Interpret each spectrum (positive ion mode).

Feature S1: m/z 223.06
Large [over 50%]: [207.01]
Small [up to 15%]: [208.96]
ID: Reads as siloxane background ion. This scan alone may not settle the call. Confidence 0.93. Elutes at 27.8 min. CE 35.

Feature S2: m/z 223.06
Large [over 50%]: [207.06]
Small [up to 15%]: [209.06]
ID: Reads as siloxane background ion. This scan alone may not settle the call. Confidence 0.93. The spectrum may be mixed. Elutes at 28.7 min. CE 35.

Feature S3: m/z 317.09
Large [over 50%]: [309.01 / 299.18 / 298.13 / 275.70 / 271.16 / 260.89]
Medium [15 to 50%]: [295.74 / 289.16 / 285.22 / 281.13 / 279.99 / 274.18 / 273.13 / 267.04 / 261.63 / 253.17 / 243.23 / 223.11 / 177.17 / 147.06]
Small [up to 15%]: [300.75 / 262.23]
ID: Best ion formula, uncertain: C14H13N4O5+. The call may need more than this one scan. Elutes at 32.2 min. CE 35.

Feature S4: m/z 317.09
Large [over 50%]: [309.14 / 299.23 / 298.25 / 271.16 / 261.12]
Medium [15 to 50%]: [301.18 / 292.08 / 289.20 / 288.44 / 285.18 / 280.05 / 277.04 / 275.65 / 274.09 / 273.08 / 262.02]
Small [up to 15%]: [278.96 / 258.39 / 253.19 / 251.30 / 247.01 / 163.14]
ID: Best ion formula, uncertain: C14H13N4O5+. The call may need more than this one scan. Elutes at 34.0 min. CE 35.

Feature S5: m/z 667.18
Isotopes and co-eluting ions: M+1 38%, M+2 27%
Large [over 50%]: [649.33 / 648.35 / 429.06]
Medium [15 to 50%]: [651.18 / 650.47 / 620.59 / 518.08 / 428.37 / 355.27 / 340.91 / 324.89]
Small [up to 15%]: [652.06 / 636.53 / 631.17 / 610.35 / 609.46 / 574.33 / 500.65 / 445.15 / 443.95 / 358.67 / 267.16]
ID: Best ion formula, uncertain: C30H35O17+. The call may need more than this one scan. Elutes at 47.6 min. CE 35.

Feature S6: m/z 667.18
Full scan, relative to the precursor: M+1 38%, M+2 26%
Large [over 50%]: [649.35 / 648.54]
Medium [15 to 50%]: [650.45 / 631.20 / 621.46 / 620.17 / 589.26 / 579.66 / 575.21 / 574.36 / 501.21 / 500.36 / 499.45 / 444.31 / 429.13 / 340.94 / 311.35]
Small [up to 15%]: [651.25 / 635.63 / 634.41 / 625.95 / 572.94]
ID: Best ion formula, uncertain: C30H35O17+. The call may need more than this one scan. Elutes at 51.9 min. CE 35.

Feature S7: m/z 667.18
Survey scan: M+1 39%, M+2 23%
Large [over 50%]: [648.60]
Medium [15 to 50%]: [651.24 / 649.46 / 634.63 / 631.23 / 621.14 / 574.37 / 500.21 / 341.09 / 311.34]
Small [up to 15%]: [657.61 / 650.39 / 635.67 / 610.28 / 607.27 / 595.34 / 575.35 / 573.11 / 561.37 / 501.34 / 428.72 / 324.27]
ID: Best ion formula, uncertain: C30H35O17+. The call may need more than this one scan. Elutes at 52.9 min. CE 35.

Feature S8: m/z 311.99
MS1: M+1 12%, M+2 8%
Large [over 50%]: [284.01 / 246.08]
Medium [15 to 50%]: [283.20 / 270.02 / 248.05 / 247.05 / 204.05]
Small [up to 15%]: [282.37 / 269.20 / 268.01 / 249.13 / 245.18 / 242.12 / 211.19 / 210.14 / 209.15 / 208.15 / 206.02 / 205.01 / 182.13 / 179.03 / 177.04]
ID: Reads as inorganic or metal-containing ion. This scan alone may not settle the call. Confidence 0.78. Elutes at 55.3 min. CE 35.

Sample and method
MS platform: LTQ-FT (Thermo Fisher Scientific)
Sample: blank or medium control
Study: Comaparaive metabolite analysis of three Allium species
